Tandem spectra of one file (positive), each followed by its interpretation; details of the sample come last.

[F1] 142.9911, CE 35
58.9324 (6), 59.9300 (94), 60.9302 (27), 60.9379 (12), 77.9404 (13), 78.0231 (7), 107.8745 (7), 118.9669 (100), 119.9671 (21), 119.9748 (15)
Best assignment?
Likely inorganic or metal-containing ion. Observed at 781 s.

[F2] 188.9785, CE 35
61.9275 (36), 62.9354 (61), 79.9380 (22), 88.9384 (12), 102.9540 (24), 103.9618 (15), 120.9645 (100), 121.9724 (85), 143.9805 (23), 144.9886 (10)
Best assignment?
Likely inorganic or metal-containing ion. Observed at 781 s.

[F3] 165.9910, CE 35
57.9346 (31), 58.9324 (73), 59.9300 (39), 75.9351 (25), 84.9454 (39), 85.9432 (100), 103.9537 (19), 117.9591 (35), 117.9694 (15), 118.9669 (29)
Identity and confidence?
Likely inorganic or metal-containing ion. Observed at 782 s.

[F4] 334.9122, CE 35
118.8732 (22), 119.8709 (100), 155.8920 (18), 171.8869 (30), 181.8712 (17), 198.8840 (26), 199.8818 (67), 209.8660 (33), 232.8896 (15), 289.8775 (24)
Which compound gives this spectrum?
Likely inorganic or metal-containing ion. Observed at 782 s.

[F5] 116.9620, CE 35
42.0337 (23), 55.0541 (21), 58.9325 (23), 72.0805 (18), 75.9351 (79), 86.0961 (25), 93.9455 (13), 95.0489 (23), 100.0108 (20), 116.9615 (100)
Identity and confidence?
Unknown. Observed at 782 s.

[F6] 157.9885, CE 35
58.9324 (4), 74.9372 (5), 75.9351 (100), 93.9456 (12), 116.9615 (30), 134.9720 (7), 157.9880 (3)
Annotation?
Likely inorganic or metal-containing ion. Observed at 782 s.

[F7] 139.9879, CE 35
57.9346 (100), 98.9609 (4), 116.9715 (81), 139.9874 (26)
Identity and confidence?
Likely inorganic or metal-containing ion. Observed at 783 s.

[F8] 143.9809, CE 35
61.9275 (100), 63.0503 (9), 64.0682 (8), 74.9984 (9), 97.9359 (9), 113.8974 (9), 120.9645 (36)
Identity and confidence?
Likely inorganic or metal-containing ion. This scan alone may not settle the call. The spectrum may be mixed. Observed at 783 s.

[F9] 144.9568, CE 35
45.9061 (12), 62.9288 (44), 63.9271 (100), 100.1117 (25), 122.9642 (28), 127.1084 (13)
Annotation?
Likely inorganic or metal-containing ion. Observed at 783 s.

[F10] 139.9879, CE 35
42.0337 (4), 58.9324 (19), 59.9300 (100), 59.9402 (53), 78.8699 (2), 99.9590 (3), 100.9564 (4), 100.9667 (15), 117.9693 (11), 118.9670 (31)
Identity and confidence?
Likely inorganic or metal-containing ion. Observed at 784 s.

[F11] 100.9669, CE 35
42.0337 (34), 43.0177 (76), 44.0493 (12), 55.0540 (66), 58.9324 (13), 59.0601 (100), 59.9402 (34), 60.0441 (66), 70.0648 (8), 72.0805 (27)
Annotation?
No confident match or formula. The spectrum may be mixed. Observed at 784 s.

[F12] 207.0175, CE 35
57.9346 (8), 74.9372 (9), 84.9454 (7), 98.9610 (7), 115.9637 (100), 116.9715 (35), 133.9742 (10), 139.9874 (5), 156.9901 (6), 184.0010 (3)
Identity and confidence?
Likely inorganic or metal-containing ion. Observed at 784 s.

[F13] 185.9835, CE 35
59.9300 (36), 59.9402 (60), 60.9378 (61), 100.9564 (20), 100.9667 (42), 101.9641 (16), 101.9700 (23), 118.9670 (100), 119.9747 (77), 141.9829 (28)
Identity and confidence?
Likely inorganic or metal-containing ion. Observed at 784 s.

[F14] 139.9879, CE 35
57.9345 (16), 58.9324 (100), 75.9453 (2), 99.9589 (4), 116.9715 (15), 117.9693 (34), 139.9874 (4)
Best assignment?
Likely inorganic or metal-containing ion. Observed at 784 s.

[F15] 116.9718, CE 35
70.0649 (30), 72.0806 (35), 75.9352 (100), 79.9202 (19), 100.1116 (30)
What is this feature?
Unknown. The spectrum may be mixed. Observed at 784 s.

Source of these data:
Organism or sample type: Homo sapiens
Mass spectrometer: Thermo Orbitrap Fusion Lumos Tribrid
Sample metadata: time: day 28 after CAR T infusion; method: reversed-phase positive; material: bone marrow serum; clinical group: leukemia, long-term responder to CD19 CAR T therapy; treatment: CD19 CAR T cell therapy; outcome: Long-term responders
Study: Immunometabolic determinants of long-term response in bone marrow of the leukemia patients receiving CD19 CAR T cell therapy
